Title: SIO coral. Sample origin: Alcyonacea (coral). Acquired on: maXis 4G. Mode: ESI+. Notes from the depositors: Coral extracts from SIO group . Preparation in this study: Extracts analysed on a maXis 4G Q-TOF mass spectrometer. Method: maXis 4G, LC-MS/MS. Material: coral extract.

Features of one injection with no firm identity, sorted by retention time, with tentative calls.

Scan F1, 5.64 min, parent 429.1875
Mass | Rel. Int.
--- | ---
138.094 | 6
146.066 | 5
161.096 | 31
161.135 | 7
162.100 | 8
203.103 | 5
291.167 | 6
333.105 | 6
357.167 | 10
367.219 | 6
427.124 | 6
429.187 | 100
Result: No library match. No confident formula.

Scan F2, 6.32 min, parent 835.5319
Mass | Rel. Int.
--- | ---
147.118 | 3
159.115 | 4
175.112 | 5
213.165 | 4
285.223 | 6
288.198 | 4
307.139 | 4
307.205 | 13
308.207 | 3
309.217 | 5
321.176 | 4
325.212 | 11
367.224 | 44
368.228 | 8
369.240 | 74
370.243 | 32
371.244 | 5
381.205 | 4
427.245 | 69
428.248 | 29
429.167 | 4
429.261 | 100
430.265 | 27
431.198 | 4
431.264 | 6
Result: Tentative composition C48H76NaO10+.
Assigned peaks: 175.112: C12H15O+; 307.205: C22H27O+; 309.217: C20H30NaO+; 325.212: C20H30NaO2+

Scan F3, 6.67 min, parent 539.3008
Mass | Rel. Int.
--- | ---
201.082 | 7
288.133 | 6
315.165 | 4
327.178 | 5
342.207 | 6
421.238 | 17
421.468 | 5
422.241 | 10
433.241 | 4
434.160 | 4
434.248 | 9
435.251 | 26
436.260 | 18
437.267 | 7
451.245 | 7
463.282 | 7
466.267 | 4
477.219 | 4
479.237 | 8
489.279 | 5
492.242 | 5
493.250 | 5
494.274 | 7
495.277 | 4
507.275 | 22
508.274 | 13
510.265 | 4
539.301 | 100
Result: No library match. No confident formula. Mass differences fit CH4O to 507.275.
